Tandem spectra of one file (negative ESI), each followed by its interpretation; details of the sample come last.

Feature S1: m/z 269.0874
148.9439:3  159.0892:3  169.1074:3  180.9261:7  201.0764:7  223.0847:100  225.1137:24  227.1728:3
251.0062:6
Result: Tentative composition C9H17O9-. This ion alone may not settle the call. tR 5.9 min. Energy setting: 35.

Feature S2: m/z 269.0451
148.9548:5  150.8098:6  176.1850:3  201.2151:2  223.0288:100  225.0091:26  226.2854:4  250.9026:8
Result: Tentative composition C15H9O5-. A better scan would help confirm this. Some main peaks are unassigned, so the spectrum may be mixed. The spectrum may be mixed. tR 5.9 min. Energy setting: 35.

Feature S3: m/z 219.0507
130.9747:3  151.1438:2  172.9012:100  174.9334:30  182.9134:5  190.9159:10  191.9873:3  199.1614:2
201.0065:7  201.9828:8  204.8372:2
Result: The ion is C8H11O7-. A better scan would help confirm this. Some main peaks are unassigned, so the spectrum may be mixed. tR 6.0 min. Energy setting: 35.

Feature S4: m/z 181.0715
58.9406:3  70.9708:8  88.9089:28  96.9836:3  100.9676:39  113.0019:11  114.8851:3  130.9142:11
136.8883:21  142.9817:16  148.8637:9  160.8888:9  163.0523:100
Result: Tentative composition C6H13O6-. A better scan would help confirm this. Some main peaks are unassigned, so the spectrum may be mixed. tR 6.3 min. Energy setting: 35.

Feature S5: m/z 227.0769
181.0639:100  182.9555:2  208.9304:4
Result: Tentative composition C7H15O8-. A better scan would help confirm this. Some main peaks are unassigned, so the spectrum may be mixed. tR 6.4 min. Energy setting: 35.

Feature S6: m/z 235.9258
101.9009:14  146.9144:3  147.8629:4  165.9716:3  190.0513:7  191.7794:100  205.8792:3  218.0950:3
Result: Reads as inorganic or metal-containing ion. tR 6.5 min. Energy setting: 35.

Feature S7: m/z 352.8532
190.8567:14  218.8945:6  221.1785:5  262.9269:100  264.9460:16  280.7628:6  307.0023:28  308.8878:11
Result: Reads as inorganic or metal-containing ion. tR 6.6 min. Energy setting: 35.

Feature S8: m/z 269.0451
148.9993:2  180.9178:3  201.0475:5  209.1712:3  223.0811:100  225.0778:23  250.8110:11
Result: Tentative composition C15H9O5-. A better scan would help confirm this. Some main peaks are unassigned, so the spectrum may be mixed. The spectrum may be mixed. tR 6.6 min. Energy setting: 35.

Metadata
Listed for the study as a whole: Petroselinum crispum, blank sample
Instrument: LTQ-FT (Thermo Fisher Scientific)
Run details: cultivar: Paramount; organism: Petroselinum crispum; treatment: cultivation shelf grown; tissue: shoot
Title: LC-MS analysis of parsley
Repository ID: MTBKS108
